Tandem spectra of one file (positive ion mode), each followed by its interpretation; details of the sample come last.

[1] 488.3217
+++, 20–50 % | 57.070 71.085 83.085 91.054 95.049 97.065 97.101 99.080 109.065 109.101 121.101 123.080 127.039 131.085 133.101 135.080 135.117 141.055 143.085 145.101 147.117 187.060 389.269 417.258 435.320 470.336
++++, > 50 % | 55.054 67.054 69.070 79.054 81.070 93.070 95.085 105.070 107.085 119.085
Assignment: Candidate ion formulas, none certain: C25H46NO8+ (score 0.86, explains 100%). If C25H46NO8+: fragments: 389.269 C24H37O4+, 187.060 C8H11O5+, 147.117 C11H15+, 145.101 C11H13+, 143.085 C11H11+, 141.055 C7H9O3+, 135.117 C10H15+, 135.080 C9H11O+, 133.101 C10H13+, 131.085 C10H11+, 127.039 C6H7O3+, 123.080 C8H11O+, 121.101 C9H13+, 119.085 C9H11+, 109.101 C8H13+, 109.065 C7H9O+, 107.085 C8H11+, 105.070 C8H9+, 99.080 C6H11O+, 97.101 C7H13+, 97.065 C6H9O+, 95.085 C7H11+, 95.049 C6H7O+, 93.070 C7H9+, 91.054 C7H7+, 83.085 C6H11+, 81.070 C6H9+, 79.054 C6H7+, 71.085 C5H11+, 69.070 C5H9+, 67.054 C5H7+, 57.070 C4H9+, 55.054 C4H7+. tR 6.3 min.

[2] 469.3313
++, 5–20 % | 97.101 [C7H13+] 111.080 [C7H11O+] 125.096 [C8H13O+] 131.085 [C10H11+] 147.117 [C11H15+] 149.132 [C11H17+] 157.101 [C12H13+] 159.116 [C12H15+] 169.101 [C13H13+] 171.117 [C13H15+] 173.132 [C13H17+] 275.163 [C17H23O3+] 433.308 [C30H41O2+ loss of 2 H2O]
+++, 20–50 % | 55.054 [C4H7+] 67.054 [C5H7+] 69.070 [C5H9+] 79.054 [C6H7+] 83.085 [C6H11+] 91.054 [C7H7+] 105.070 [C8H9+] 109.065 [C7H9O+] 109.101 [C8H13+] 119.086 [C9H11+] 121.101 [C9H13+] 123.080 [C8H11O+] 133.101 [C10H13+] 135.116 [C10H15+] 145.101 [C11H13+] 151.112 [C10H15O+] 193.159 [C13H21O+]
++++, > 50 % | 81.070 [C6H9+] 93.070 [C7H9+] 95.086 [C7H11+] 107.085 [C8H11+] 451.322 469.330 [precursor]
Assignment: Composition C30H45O4+; not identified further. tR 5.9 min.

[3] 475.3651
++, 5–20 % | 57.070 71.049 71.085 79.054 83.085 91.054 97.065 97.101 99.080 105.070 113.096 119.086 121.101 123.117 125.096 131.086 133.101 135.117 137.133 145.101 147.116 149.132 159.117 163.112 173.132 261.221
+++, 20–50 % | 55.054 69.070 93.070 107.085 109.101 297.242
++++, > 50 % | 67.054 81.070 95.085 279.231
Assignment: Candidate ion formulas, none certain: C27H47N4O3+ (score 0.09, explains 100%). By mass alone: 173.132 C13H17+, 163.112 C11H15O+, 159.117 C12H15+, 149.132 C11H17+, 147.116 C11H15+, 145.101 C11H13+, 137.133 C10H17+, 135.117 C10H15+, 133.101 C10H13+, 131.086 C10H11+, 125.096 C8H13O+, 123.117 C9H15+, 121.101 C9H13+, 119.086 C9H11+, 113.096 C7H13O+, 109.101 C8H13+, 107.085 C8H11+, 105.070 C8H9+, 99.080 C6H11O+, 97.101 C7H13+, 97.065 C6H9O+, 95.085 C7H11+, 93.070 C7H9+, 91.054 C7H7+, 83.085 C6H11+, 81.070 C6H9+, 79.054 C6H7+, 71.085 C5H11+, 71.049 C4H7O+, 69.070 C5H9+, 67.054 C5H7+, 57.070 C4H9+, 55.054 C4H7+. tR 6.6 min.

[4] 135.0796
+, ≤ 5 % | 93.070 [C7H9+ loss of C2H2O]
++, 5–20 % | 79.054 [C6H7+ loss of C3H4O] 105.070 [C8H9+ loss of CH2O] 109.065 [C7H9O+ loss of C2H2] 119.060 135.080 [precursor]
+++, 20–50 % | 91.054 [C7H7+ loss of C2H4O]
++++, > 50 % | 107.085 [C8H11+ loss of CO]
Assignment: C9H11O+; most likely C9H10O as [M+H]+. No structure assigned. Class: Benzene and substituted derivatives. tR 6.6 min.
Structure candidates for C9H10O [M+H]+, most likely first: 3,4-Dimethylbenzaldehyde, Cc1ccc(C=O)cc1C: 0.15; 2,4-Dimethylbenzaldehyde, Cc1ccc(C=O)c(C)c1: 0.07; 3,5-Dimethylbenzaldehyde, Cc1cc(C)cc(C=O)c1: 0.04; something else: 0.74

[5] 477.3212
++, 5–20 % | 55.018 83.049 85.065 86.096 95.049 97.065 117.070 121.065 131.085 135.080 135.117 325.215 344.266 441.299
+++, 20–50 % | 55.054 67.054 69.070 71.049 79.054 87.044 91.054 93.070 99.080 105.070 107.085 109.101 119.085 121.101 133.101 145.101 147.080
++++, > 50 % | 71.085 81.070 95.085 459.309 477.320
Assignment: Mass differences fit 2 H2O to 441.299. By mass alone: 145.101 C11H13+, 135.117 C10H15+, 135.080 C9H11O+, 133.101 C10H13+, 131.085 C10H11+, 121.101 C9H13+, 121.065 C8H9O+, 119.085 C9H11+, 117.070 C9H9+, 109.101 C8H13+, 107.085 C8H11+, 105.070 C8H9+, 99.080 C6H11O+, 97.065 C6H9O+, 95.085 C7H11+, 95.049 C6H7O+, 93.070 C7H9+, 91.054 C7H7+, 87.044 C4H7O2+, 86.096 C5H12N+, 85.065 C5H9O+, 83.049 C5H7O+, 81.070 C6H9+, 79.054 C6H7+, 71.085 C5H11+, 71.049 C4H7O+, 69.070 C5H9+, 67.054 C5H7+, 55.054 C4H7+, 55.018 C3H3O+. tR 6.2 min.

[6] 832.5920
+, ≤ 5 % | 70.065 83.085 [C6H11+] 91.054 [C7H7+] 101.060 [C5H9O2+] 121.101 [C9H13+] 131.085 [C10H11+] 183.116 [C14H15+] 229.158 [C16H21O+]
++, 5–20 % | 55.054 [C4H7+] 67.054 [C5H7+] 81.070 [C6H9+] 93.070 [C7H9+] 95.085 [C7H11+] 105.070 [C8H9+] 107.085 [C8H11+] 119.085 [C9H11+] 133.101 [C10H13+] 145.101 [C11H13+] 147.117 [C11H15+] 157.101 [C12H13+] 159.117 [C12H15+] 171.116 [C13H15+] 185.133 [C14H17+] 197.132 [C15H17+] 199.148 [C15H19+] 211.148 [C16H19+] 335.236 [C24H31O+] 373.273 [C24H37O3+] 389.269 [C24H37O4+] 426.320 [C24H44NO5+]
+++, 20–50 % | 353.247 [C24H33O2+] 355.263 [C24H35O2+]
++++, > 50 % | 371.257 [C24H35O3+] 424.305 [C24H42NO5+]
Assignment: Tentative composition C48H82NO10+. tR 6.1 min.

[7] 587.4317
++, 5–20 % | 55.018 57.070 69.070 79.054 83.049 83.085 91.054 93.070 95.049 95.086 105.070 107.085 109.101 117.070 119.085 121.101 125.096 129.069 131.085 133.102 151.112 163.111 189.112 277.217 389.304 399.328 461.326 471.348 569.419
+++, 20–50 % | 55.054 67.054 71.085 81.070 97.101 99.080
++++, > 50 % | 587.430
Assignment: Candidate ion formulas, none certain: C36H59O6+ (score 0.81, explains 100%); C37H55N4O2+ (score 0.11, explains 100%). If C36H59O6+: fragments: 569.419 C36H57O5+, 471.348 C30H47O4+, 461.326 C28H45O5+, 389.304 C25H41O3+, 189.112 C9H17O4+, 163.111 C11H15O+, 151.112 C10H15O+, 133.102 C10H13+, 131.085 C10H11+, 129.069 C10H9+, 125.096 C8H13O+, 121.101 C9H13+, 119.085 C9H11+, 117.070 C9H9+, 109.101 C8H13+, 107.085 C8H11+, 105.070 C8H9+, 99.080 C6H11O+, 97.101 C7H13+, 95.086 C7H11+, 95.049 C6H7O+, 93.070 C7H9+, 91.054 C7H7+, 83.085 C6H11+, 83.049 C5H7O+, 81.070 C6H9+, 79.054 C6H7+, 71.085 C5H11+, 69.070 C5H9+, 67.054 C5H7+, 57.070 C4H9+, 55.054 C4H7+, 55.018 C3H3O+. tR 7.4 min.

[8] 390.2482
++, 5–20 % | 55.018 [C3H3O+] 109.065 [C7H9O+] 123.117 [C9H15+] 175.148 [C13H19+] 273.185 [C18H25O2+]
+++, 20–50 % | 55.054 [C4H7+] 69.070 [C5H9+] 71.049 [C4H7O+] 71.086 [C5H11+] 79.054 [C6H7+] 83.085 [C6H11+] 87.044 [C4H7O2+] 91.054 [C7H7+] 95.049 [C6H7O+] 97.065 [C6H9O+] 99.044 [C5H7O2+] 99.080 [C6H11O+] 105.070 [C8H9+] 107.086 [C8H11+] 109.101 [C8H13+] 115.039 [C5H7O3+] 119.085 [C9H11+] 121.101 [C9H13+] 133.101 [C10H13+] 161.132 [C12H17+] 203.143 [C14H19O+] 291.196 [C18H27O3+ loss of CH9NO4] 319.190 [C19H27O4+ loss of H9NO3] 337.200 [C19H29O5+ loss of 2 H2O + NH3]
++++, > 50 % | 67.054 [C5H7+] 81.070 [C6H9+] 93.070 [C7H9+] 95.085 [C7H11+] 123.080 [C8H11O+] 221.153 239.164 [C14H23O3+]
Assignment: C19H36NO7+; most likely C19H32O7 as [M+NH4]+. No structure assigned. tR 5.5 min.

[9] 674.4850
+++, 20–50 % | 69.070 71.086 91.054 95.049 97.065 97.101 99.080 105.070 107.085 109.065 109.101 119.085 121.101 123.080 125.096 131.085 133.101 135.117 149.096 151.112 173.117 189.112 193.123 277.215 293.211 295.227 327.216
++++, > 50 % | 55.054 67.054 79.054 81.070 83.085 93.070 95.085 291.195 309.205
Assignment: Candidate ion formulas, none certain: C36H68NO10+ (score 0.22, explains 100%). By mass alone: 173.117 C9H17O3+, 151.112 C10H15O+, 149.096 C10H13O+, 135.117 C10H15+, 133.101 C10H13+, 131.085 C10H11+, 125.096 C8H13O+, 123.080 C8H11O+, 121.101 C9H13+, 119.085 C9H11+, 109.101 C8H13+, 109.065 C7H9O+, 107.085 C8H11+, 105.070 C8H9+, 99.080 C6H11O+, 97.101 C7H13+, 97.065 C6H9O+, 95.085 C7H11+, 95.049 C6H7O+, 93.070 C7H9+, 91.054 C7H7+, 83.085 C6H11+, 81.070 C6H9+, 79.054 C6H7+, 71.086 C5H11+, 69.070 C5H9+, 67.054 C5H7+, 55.054 C4H7+. tR 7.0 min.

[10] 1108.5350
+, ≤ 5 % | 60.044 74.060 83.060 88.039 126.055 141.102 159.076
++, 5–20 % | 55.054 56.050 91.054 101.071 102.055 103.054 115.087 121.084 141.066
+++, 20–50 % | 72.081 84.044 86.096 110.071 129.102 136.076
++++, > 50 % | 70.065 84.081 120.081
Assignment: By mass alone: 141.066 C6H9N2O2+, 136.076 C8H10NO+, 129.102 C6H13N2O+, 120.081 C8H10N+, 115.087 C5H11N2O+, 110.071 C5H8N3+, 103.054 C8H7+, 102.055 C4H8NO2+, 101.071 C4H9N2O+, 91.054 C7H7+, 86.096 C5H12N+, 84.081 C5H10N+, 84.044 C4H6NO+, 72.081 C4H10N+, 70.065 C4H8N+, 56.050 C3H6N+, 55.054 C4H7+. tR 4.9 min.

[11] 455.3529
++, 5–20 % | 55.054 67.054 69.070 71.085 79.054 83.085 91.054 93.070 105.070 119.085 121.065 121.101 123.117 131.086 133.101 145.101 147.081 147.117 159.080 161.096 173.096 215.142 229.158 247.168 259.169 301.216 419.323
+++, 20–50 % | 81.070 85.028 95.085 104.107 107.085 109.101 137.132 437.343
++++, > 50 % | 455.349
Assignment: Mass differences fit H2O to 437.343. By mass alone: 147.117 C11H15+, 145.101 C11H13+, 137.132 C10H17+, 133.101 C10H13+, 131.086 C10H11+, 123.117 C9H15+, 121.101 C9H13+, 121.065 C8H9O+, 119.085 C9H11+, 109.101 C8H13+, 107.085 C8H11+, 105.070 C8H9+, 104.107 C5H14NO+, 95.085 C7H11+, 93.070 C7H9+, 91.054 C7H7+, 85.028 C4H5O2+, 83.085 C6H11+, 81.070 C6H9+, 79.054 C6H7+, 71.085 C5H11+, 69.070 C5H9+, 67.054 C5H7+, 55.054 C4H7+. tR 7.4 min.

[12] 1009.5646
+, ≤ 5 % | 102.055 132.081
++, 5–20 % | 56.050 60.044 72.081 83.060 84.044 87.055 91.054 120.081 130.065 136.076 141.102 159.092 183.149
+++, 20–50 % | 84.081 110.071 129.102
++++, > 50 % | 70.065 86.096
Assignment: By mass alone: 159.092 C10H11N2+, 141.102 C7H13N2O+, 136.076 C8H10NO+, 130.065 C9H8N+, 129.102 C6H13N2O+, 120.081 C8H10N+, 110.071 C5H8N3+, 91.054 C7H7+, 87.055 C3H7N2O+, 86.096 C5H12N+, 84.081 C5H10N+, 84.044 C4H6NO+, 83.060 C4H7N2+, 72.081 C4H10N+, 70.065 C4H8N+, 60.044 C2H6NO+, 56.050 C3H6N+. tR 4.8 min.

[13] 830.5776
+, ≤ 5 % | 95.085 [C7H11+] 107.085 [C8H11+] 157.101 [C12H13+]
++, 5–20 % | 119.085 [C9H11+] 145.101 [C11H13+] 159.117 [C12H15+] 211.148 [C16H19+] 335.235 389.268 [C24H37O4+]
+++, 20–50 % | 353.247 [C24H33O2+]
++++, > 50 % | 371.257 [C24H35O3+] 424.305 [C24H42NO5+]
Assignment: Likely 3-Dehydrocholic acid, CC(CCC(=O)O)C1CCC2C3C(O)CC4CC(=O)CCC4(C)C3CC(O)C12C or a close isomer (C24H38O5, [2M+NH4]+). Another ion of the same compound would help confirm this. tR 6.0 min.

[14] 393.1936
++, 5–20 % | 55.054 [C4H7+] 57.034 [C3H5O+] 69.070 [C5H9+] 71.049 [C4H7O+] 71.085 [C5H11+] 79.054 [C6H7+] 83.049 [C5H7O+] 83.085 [C6H11+] 91.054 [C7H7+] 95.049 [C6H7O+] 97.065 [C6H9O+] 97.101 [C7H13+] 99.080 [C6H11O+] 105.070 [C8H9+] 107.049 [C7H7O+] 107.085 [C8H11+] 119.085 [C9H11+] 121.101 [C9H13+] 123.080 [C8H11O+] 125.096 [C8H13O+] 133.101 [C10H13+] 137.096 [C9H13O+] 151.075 [C9H11O2+] 185.117 [C10H17O3+] 189.112 [C9H17O4+] 211.132 [C12H19O3+] 275.199
+++, 20–50 % | 81.070 [C6H9+] 93.070 [C7H9+] 95.085 [C7H11+] 155.106 [C9H15O2+] 293.211 [C18H29O3+ loss of H4O4S]
++++, > 50 % | 67.054 [C5H7+] 109.101 [C8H13+] 139.112 [C9H15O+] 173.117 [C9H17O3+]
Assignment: Tentative composition C18H33O7S+. Another ion of the same compound would help confirm this. tR 5.2 min.

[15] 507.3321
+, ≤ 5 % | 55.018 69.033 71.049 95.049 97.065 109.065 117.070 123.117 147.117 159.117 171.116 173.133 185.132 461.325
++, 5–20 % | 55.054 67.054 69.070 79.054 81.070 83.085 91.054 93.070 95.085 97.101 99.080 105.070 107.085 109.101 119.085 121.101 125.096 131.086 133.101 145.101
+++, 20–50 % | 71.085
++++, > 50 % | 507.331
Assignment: Candidate ion formulas, none certain: C29H47O7+ (score 0.78, explains 100%). If right, neutral C29H46O7, [M+H]+. If C29H47O7+: peaks explained: 461.325 C28H45O5+, 185.132 C14H17+, 173.133 C13H17+, 171.116 C13H15+, 159.117 C12H15+, 147.117 C11H15+, 145.101 C11H13+, 133.101 C10H13+, 131.086 C10H11+, 125.096 C8H13O+, 123.117 C9H15+, 121.101 C9H13+, 119.085 C9H11+, 117.070 C9H9+, 109.101 C8H13+, 109.065 C7H9O+, 107.085 C8H11+, 105.070 C8H9+, 99.080 C6H11O+, 97.101 C7H13+, 97.065 C6H9O+, 95.085 C7H11+, 95.049 C6H7O+, 93.070 C7H9+, 91.054 C7H7+, 83.085 C6H11+, 81.070 C6H9+, 79.054 C6H7+, 71.085 C5H11+, 71.049 C4H7O+, 69.070 C5H9+, 69.033 C4H5O+, 67.054 C5H7+, 55.054 C4H7+, 55.018 C3H3O+. Mass differences fit CH2O2 to 461.325. tR 6.2 min.

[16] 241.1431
++, 5–20 % | 55.054 [C4H7+] 69.070 [C5H9+] 71.049 [C4H7O+] 79.054 [C6H7+] 83.085 [C6H11+] 91.054 [C7H7+] 95.049 [C6H7O+] 95.085 [C7H11+] 97.065 [C6H9O+] 99.044 [C5H7O2+] 107.049 [C7H7O+] 117.070 [C9H9+] 119.086 [C9H11+] 131.086 [C10H11+] 147.117 [C11H15+ loss of C2H6O4] 149.096 [C10H13O+ loss of C3H8O3] 173.096 [C12H13O+ loss of CH8O3] 209.117 [C12H17O3+ loss of CH4O] 223.168
+++, 20–50 % | 55.018 [C3H3O+] 67.054 [C5H7+] 81.070 [C6H9+] 93.070 [C7H9+] 107.085 [C8H11+] 109.101 [C8H13+] 111.080 [C7H11O+] 121.101 [C9H13+] 135.117 [C10H15+] 145.101 [C11H13+ loss of C2H8O4] 163.112 [C11H15O+ loss of C2H6O3]
++++, > 50 % | 83.049 [C5H7O+] 111.044 [C6H7O2+] 153.127 [C10H17O+ loss of C3H4O3] 181.122 [C11H17O2+ loss of C2H4O2] 191.106 [C12H15O2+ loss of CH6O2] 227.128 [C12H19O4+ loss of CH2]
Assignment: C13H21O4+; most likely C13H20O4 as [M+H]+. No structure assigned. tR 5.5 min.
Structure candidates for C13H20O4 [M+H]+, most likely first: methyl 7-(3-hydroxy-5-oxocyclopenten-1-yl)heptanoate, COC(=O)CCCCCCC1=CC(O)CC1=O: 0.09; methyl 7-(2,5-dioxocyclopentyl)heptanoate, COC(=O)CCCCCCC1C(=O)CCC1=O: 0.09; methyl 7-(2-methyl-5-oxo-2H-furan-4-yl)heptanoate, COC(=O)CCCCCCC1=CC(C)OC1=O: 0.04; methyl 7-(4-hydroxy-5-oxocyclopenten-1-yl)heptanoate, COC(=O)CCCCCCC1=CCC(O)C1=O: 0.04; something else: 0.74

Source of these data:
Source: Mus musculus
Acquired on: Q Exactive
Study: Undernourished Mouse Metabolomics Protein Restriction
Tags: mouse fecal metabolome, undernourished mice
